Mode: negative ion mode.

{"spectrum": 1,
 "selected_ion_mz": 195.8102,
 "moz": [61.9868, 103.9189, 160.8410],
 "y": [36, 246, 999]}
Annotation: Reads as inorganic or metal-containing ion. This scan alone may not settle the call. Confidence 0.78. Eluted at 8.5 min. CE 60.

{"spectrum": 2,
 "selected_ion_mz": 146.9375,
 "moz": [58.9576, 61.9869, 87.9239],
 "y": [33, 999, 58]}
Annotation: Reads as inorganic or metal-containing ion. Confidence 0.80. The spectrum may be mixed. Eluted at 8.6 min. CE 60.

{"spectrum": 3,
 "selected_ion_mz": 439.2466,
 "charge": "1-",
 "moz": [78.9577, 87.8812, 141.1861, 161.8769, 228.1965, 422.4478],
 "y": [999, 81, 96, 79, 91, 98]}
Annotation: Tentative composition C20H40O8P-. This scan alone may not settle the call. Eluted at 8.7 min. CE 60.

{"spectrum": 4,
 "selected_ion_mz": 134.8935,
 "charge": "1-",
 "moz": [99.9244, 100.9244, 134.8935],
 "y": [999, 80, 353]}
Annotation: Reads as inorganic or metal-containing ion. This scan alone may not settle the call. Confidence 0.78. Eluted at 8.7 min. CE 60.

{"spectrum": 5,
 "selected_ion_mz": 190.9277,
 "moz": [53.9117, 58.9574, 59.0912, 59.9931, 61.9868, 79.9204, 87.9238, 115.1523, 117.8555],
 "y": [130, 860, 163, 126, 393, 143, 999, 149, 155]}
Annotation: Reads as inorganic or metal-containing ion. This scan alone may not settle the call. Confidence 0.78. Eluted at 8.7 min. CE 60.

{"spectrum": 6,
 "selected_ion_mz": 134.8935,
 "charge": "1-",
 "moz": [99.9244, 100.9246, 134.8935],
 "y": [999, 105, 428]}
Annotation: Reads as inorganic or metal-containing ion. This scan alone may not settle the call. Confidence 0.78. Eluted at 8.9 min. CE 60.

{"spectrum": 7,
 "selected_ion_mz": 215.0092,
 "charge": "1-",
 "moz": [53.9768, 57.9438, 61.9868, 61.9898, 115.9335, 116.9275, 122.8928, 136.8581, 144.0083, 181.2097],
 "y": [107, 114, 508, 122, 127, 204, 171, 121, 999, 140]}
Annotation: Reads as inorganic or metal-containing ion. Confidence 0.80. Eluted at 8.9 min. CE 60.

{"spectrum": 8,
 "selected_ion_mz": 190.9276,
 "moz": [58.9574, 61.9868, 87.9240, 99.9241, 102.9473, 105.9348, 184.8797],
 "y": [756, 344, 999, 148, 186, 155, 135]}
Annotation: Reads as inorganic or metal-containing ion. Confidence 0.80. Eluted at 9.0 min. CE 60.

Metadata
Instrument: Thermo Q Exactive Orbitrap
Run type: pooled QC
Sample: material: Feces; duration: 2 weeks; chromatography: Reversed phase; ACQUITY UPLC HSS T3 (100 x 2.1mm, 1.8um)
Project: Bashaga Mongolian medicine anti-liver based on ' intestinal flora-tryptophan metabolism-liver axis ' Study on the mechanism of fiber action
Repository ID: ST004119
